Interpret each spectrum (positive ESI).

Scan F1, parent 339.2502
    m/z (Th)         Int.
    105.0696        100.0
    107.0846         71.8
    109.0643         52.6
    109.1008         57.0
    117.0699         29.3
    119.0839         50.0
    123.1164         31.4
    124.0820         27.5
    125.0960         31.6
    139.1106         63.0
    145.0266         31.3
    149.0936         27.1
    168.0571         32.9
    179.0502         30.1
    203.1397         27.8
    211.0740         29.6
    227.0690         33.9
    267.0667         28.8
Fragments with one fitting formula: 123.1164 C9H15+, 117.0699 C9H9+, 109.1008 C8H13+, 105.0696 C8H9+. No formula scored well. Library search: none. It comes off at 8.8 min.

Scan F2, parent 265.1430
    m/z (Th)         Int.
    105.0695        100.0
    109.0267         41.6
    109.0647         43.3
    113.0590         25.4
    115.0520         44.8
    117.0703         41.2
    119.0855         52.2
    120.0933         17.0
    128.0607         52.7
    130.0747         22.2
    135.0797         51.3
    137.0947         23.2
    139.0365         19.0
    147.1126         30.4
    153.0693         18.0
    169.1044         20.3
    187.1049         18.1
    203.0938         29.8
Likely formula C15H20O4 ([M+H]+, ion C15H21O4+). Confidence 0.79. It comes off at 8.8 min.
Annotated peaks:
  m/z 153.0693 C12H9+ loss of C3H12O4
  m/z 137.0947 C9H13O+ loss of C6H8O3
  m/z 135.0797 C9H11O+ loss of C6H10O3
  m/z 119.0855 C9H11+ loss of C6H10O4
  m/z 117.0703 C9H9+ loss of C6H12O4
  m/z 113.0590 C6H9O2+ loss of C9H12O2
  m/z 109.0647 C7H9O+ loss of C8H12O3
  m/z 109.0267 C6H5O2+ loss of C9H16O2
  m/z 105.0695 C8H9+ loss of C7H12O4

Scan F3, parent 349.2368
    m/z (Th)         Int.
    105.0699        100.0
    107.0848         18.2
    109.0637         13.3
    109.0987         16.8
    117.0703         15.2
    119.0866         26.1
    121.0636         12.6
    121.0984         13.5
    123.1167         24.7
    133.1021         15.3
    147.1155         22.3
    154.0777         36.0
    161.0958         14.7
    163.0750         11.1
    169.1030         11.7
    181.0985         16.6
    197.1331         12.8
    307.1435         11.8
Likely formula C21H32O4 ([M+H]+, ion C21H33O4+). Confidence 0.83. It comes off at 8.6 min.
Annotated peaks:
  m/z 163.0750 C10H11O2+ loss of C11H22O2
  m/z 161.0958 C11H13O+ loss of C10H20O3
  m/z 147.1155 C11H15+
  m/z 133.1021 C10H13+
  m/z 123.1167 C9H15+
  m/z 121.0636 C8H9O+
  m/z 117.0703 C9H9+
  m/z 109.0637 C7H9O+
  m/z 107.0848 C8H11+
  m/z 105.0699 C8H9+

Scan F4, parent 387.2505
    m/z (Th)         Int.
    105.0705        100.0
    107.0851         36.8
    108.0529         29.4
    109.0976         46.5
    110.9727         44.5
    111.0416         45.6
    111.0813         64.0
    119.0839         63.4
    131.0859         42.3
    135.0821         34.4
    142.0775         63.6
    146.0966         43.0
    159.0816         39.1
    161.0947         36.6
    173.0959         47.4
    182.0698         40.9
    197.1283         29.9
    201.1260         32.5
Best ion formula, uncertain: C24H35O4+. The call may need more than this one scan. Confidence 0.68. It comes off at 8.6 min.
Candidates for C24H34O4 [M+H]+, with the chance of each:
  Bufalin, CC12CCC(O)CC1CCC1C2CCC2(C)C(c3ccc(=O)oc3)CCC12O, p=18%
  none of these, p=82%
Annotated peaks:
  m/z 201.1260 C14H17O+ loss of C10H18O3
  m/z 173.0959 C12H13O+
  m/z 161.0947 C11H13O+
  m/z 131.0859 C10H11+
  m/z 119.0839 C9H11+
  m/z 111.0813 C7H11O+
  m/z 107.0851 C8H11+
  m/z 105.0705 C8H9+

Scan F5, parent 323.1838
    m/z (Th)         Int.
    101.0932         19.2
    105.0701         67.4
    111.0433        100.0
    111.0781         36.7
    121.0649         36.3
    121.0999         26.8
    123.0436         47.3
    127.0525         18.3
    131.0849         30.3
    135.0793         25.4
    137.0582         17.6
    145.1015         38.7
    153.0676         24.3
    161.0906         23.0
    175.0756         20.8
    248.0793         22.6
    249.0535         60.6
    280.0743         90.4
Best ion formula, uncertain: C18H27O5+. Confidence 0.54. It comes off at 8.8 min.
Annotated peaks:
  m/z 175.0756 C11H11O2+ loss of C7H16O3
  m/z 145.1015 C11H13+ loss of C7H14O5
  m/z 137.0582 C8H9O2+ loss of C10H18O3
  m/z 135.0793 C9H11O+ loss of C9H16O4
  m/z 131.0849 C10H11+ loss of C8H16O5
  m/z 127.0525 C10H7+ loss of C8H20O5
  m/z 123.0436 C7H7O2+
  m/z 121.0999 C9H13+
  m/z 121.0649 C8H9O+
  m/z 111.0433 C6H7O2+
  m/z 105.0701 C8H9+

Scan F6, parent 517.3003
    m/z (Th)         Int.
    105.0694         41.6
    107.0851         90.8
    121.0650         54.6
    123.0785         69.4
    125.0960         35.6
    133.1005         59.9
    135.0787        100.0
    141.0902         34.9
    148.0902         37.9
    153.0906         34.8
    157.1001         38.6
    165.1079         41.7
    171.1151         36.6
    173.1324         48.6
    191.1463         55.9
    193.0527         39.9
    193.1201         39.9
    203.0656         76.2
Fragments with one fitting formula: 173.1324 C13H17+, 133.1005 C10H13+, 107.0851 C8H11+, 105.0694 C8H9+. No formula scored well. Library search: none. It comes off at 8.7 min.

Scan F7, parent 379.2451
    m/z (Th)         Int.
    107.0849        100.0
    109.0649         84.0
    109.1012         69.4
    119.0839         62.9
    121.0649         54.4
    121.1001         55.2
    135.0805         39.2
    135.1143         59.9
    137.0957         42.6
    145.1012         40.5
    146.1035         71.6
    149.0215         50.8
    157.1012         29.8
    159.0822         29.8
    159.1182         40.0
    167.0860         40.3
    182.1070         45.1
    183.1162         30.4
Best ion formula, uncertain: C22H35O5+. Confidence 0.57. It comes off at 8.7 min.
Annotated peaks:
  m/z 183.1162 C14H15+ loss of C8H20O5
  m/z 167.0860 C13H11+
  m/z 157.1012 C12H13+
  m/z 149.0215 C8H5O3+
  m/z 145.1012 C11H13+
  m/z 137.0957 C9H13O+
  m/z 135.0805 C9H11O+
  m/z 121.1001 C9H13+
  m/z 121.0649 C8H9O+
  m/z 119.0839 C9H11+
  m/z 109.1012 C8H13+
  m/z 109.0649 C7H9O+
  m/z 107.0849 C8H11+

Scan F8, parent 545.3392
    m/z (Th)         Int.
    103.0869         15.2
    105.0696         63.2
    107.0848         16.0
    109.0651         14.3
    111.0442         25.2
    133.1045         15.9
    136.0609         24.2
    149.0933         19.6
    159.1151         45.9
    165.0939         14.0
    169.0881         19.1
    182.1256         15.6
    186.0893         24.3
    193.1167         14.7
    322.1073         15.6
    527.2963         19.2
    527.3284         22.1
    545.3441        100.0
Precursor loses H2O to 527.3284. Fragments with one fitting formula: 105.0696 C8H9+, 103.0869 C4H11N2O+. No formula scored well. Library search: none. It comes off at 8.9 min.

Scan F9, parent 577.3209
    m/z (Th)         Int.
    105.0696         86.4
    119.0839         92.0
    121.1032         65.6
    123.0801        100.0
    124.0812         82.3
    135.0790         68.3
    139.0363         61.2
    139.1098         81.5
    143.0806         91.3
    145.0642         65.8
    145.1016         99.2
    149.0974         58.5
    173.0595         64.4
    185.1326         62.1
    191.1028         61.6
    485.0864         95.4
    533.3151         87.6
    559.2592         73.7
Fragments with one fitting formula: 145.1016 C11H13+, 105.0696 C8H9+. No formula scored well. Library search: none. It comes off at 8.6 min.

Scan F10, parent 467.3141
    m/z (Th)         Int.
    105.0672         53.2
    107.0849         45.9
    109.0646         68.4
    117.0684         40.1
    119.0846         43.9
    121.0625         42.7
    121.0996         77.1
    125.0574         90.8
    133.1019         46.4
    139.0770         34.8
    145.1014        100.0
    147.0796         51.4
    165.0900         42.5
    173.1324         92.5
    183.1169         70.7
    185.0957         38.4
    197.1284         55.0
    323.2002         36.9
Best ion formula, uncertain: C30H43O4+. Likely class: Prenol lipids. Confidence 0.81. It comes off at 8.7 min.
Annotated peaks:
  m/z 323.2002 C22H27O2+ loss of C8H16O2
  m/z 185.0957 C13H13O+
  m/z 183.1169 C14H15+
  m/z 173.1324 C13H17+
  m/z 165.0900 C10H13O2+
  m/z 147.0796 C10H11O+
  m/z 145.1014 C11H13+
  m/z 133.1019 C10H13+
  m/z 121.0996 C9H13+
  m/z 119.0846 C9H11+
  m/z 117.0684 C9H9+
  m/z 109.0646 C7H9O+
  m/z 107.0849 C8H11+

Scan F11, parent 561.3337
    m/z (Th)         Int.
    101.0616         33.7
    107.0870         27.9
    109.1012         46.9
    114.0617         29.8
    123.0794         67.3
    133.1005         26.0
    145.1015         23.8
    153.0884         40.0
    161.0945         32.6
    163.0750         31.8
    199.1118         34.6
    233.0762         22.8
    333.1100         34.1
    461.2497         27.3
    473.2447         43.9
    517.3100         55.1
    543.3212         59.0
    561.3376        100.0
Precursor loses H2O to 543.3212. Fragments with one fitting formula: 145.1015 C11H13+, 133.1005 C10H13+, 109.1012 C8H13+. No formula scored well. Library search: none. It comes off at 8.8 min.

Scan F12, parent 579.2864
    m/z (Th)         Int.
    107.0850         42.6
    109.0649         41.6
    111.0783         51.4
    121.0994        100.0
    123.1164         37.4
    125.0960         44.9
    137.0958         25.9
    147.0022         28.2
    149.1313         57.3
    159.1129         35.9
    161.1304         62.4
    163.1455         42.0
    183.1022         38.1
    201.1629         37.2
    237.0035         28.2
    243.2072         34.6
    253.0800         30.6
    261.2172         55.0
Fragments with one fitting formula: 123.1164 C9H15+, 107.0850 C8H11+. No formula scored well. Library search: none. It comes off at 8.9 min.

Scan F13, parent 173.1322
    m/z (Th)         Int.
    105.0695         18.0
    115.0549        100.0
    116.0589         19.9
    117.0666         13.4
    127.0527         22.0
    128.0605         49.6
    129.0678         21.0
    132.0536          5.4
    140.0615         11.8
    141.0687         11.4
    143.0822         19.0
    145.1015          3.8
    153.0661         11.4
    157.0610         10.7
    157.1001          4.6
Composition C13H17+; not identified further. This scan alone may not settle the call. Much of the strong signal is not assigned to this ion. It comes off at 9.0 min.

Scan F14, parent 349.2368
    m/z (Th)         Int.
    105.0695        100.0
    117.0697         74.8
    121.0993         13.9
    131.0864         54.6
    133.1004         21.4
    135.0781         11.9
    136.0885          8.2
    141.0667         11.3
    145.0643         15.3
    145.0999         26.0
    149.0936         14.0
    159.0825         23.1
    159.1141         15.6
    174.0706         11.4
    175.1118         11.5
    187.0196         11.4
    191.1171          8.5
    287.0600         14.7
Likely formula C21H32O4 ([M+H]+, ion C21H33O4+). Confidence 0.79. It comes off at 9.0 min.
Annotated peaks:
  m/z 175.1118 C12H15O+ loss of C9H18O3
  m/z 145.0999 C11H13+
  m/z 145.0643 C10H9O+
  m/z 133.1004 C10H13+
  m/z 131.0864 C10H11+
  m/z 121.0993 C9H13+
  m/z 117.0697 C9H9+
  m/z 105.0695 C8H9+

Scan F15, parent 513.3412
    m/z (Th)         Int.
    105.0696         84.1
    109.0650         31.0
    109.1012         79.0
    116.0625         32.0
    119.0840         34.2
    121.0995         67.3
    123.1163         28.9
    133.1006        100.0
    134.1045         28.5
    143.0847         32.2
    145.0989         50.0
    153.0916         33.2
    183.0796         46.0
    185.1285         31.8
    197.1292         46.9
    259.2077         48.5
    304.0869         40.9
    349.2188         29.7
Fragments with one fitting formula: 133.1006 C10H13+, 123.1163 C9H15+, 109.1012 C8H13+, 105.0696 C8H9+. No formula scored well. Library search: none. It comes off at 8.8 min.

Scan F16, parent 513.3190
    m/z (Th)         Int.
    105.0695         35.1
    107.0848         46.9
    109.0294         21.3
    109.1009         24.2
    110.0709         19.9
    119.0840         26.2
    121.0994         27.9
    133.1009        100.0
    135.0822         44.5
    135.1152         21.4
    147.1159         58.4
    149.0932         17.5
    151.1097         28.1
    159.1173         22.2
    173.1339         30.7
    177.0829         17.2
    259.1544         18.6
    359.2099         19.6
Fragments with one fitting formula: 159.1173 C12H15+, 133.1009 C10H13+, 109.1009 C8H13+, 105.0695 C8H9+. No formula scored well. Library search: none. It comes off at 8.7 min.

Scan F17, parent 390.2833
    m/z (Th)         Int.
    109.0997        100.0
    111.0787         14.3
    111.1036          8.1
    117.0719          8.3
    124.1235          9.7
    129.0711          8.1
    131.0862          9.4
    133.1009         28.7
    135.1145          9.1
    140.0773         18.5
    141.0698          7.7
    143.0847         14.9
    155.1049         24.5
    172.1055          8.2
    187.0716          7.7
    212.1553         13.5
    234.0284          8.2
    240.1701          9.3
Fragments with one fitting formula: 141.0698 C11H9+, 133.1009 C10H13+, 131.0862 C10H11+. No formula scored well. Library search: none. It comes off at 9.0 min.

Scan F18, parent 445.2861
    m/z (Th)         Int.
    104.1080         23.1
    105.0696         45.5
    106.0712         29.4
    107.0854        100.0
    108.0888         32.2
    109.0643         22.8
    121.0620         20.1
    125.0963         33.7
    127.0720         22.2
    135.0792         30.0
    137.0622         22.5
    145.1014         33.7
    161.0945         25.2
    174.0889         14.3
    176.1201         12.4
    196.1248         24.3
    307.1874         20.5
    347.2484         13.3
Fragments with one fitting formula: 145.1014 C11H13+, 107.0854 C8H11+, 105.0696 C8H9+, 104.1080 C5H14NO+. Commonly read as 104.1080 (choline), though other structures fit. No formula scored well. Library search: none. It comes off at 8.6 min.

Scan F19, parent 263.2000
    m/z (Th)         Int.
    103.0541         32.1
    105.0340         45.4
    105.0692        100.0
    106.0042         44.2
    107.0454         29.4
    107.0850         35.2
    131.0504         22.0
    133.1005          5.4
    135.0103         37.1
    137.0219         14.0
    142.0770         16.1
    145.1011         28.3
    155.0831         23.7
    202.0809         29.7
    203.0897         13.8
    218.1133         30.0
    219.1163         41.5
Best ion formula, uncertain: C17H27O2+. It comes off at 8.7 min.

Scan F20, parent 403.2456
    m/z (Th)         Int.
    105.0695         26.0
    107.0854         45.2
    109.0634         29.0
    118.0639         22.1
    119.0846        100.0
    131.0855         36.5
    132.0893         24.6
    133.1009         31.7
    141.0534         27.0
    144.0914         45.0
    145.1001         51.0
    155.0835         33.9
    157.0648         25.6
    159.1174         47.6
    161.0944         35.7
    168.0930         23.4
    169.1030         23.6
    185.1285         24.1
Best ion formula, uncertain: C24H35O5+. Confidence 0.57. It comes off at 9.1 min.
Annotated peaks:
  m/z 161.0944 C11H13O+
  m/z 159.1174 C12H15+
  m/z 157.0648 C11H9O+
  m/z 145.1001 C11H13+
  m/z 141.0534 C7H9O3+
  m/z 133.1009 C10H13+
  m/z 131.0855 C10H11+
  m/z 119.0846 C9H11+
  m/z 109.0634 C7H9O+
  m/z 107.0854 C8H11+
  m/z 105.0695 C8H9+

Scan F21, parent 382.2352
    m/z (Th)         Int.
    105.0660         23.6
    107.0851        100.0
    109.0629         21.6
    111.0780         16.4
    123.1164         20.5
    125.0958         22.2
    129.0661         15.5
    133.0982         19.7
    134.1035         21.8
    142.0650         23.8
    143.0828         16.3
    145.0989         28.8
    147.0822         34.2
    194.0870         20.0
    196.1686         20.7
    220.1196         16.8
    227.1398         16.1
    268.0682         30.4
Fragments with one fitting formula: 142.0650 C10H8N+, 123.1164 C9H15+, 107.0851 C8H11+. No formula scored well. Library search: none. It comes off at 8.9 min.

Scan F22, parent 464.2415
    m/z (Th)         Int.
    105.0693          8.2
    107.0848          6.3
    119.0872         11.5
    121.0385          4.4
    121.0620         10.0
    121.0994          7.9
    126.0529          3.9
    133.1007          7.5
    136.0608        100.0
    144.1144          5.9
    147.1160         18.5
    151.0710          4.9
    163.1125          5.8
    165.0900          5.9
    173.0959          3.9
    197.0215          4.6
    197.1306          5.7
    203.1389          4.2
Fragments with one fitting formula: 133.1007 C10H13+, 105.0693 C8H9+. No formula scored well. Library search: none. It comes off at 8.8 min.

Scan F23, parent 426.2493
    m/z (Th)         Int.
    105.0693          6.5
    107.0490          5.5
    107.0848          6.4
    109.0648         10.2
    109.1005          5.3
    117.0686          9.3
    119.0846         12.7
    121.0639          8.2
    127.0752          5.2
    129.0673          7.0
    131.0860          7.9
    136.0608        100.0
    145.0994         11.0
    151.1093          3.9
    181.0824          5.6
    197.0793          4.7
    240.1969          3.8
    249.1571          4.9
Fragments with one fitting formula: 131.0860 C10H11+, 105.0693 C8H9+. No formula scored well. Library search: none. It comes off at 8.6 min.

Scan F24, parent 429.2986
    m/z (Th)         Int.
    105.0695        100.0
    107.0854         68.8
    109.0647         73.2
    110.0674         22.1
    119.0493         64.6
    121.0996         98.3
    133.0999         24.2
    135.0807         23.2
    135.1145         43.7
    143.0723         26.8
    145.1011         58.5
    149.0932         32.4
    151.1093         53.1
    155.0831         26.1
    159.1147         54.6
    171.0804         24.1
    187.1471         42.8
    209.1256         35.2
Best ion formula, uncertain: C27H41O4+. The call may need more than this one scan. Confidence 0.56. It comes off at 8.8 min.
Annotated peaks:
  m/z 187.1471 C14H19+
  m/z 171.0804 C12H11O+
  m/z 145.1011 C11H13+
  m/z 135.0807 C9H11O+
  m/z 133.0999 C10H13+
  m/z 121.0996 C9H13+
  m/z 119.0493 C8H7O+
  m/z 109.0647 C7H9O+
  m/z 107.0854 C8H11+
  m/z 105.0695 C8H9+

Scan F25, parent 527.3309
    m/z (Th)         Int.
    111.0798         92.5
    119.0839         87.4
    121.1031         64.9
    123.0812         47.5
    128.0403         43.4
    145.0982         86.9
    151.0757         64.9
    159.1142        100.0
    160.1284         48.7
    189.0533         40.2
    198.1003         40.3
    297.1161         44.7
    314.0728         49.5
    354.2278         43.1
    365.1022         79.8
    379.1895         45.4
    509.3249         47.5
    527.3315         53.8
Fragments with one fitting formula: 123.0812 C8H11O+. No formula scored well. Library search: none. It comes off at 8.7 min.

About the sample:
Organism or sample type: Oldenlandia diffusa
Acquired on: 6545 Q-TOF LC/MS
Preparation in this study: 50% ethanol extract; LC-Q-TOF (Agilent 6545), positive ion mode, data-dependent acquisition.
This injection: material: herbal medicine (traditional Chinese medicine) extract; extract: 50% ethanol
Project: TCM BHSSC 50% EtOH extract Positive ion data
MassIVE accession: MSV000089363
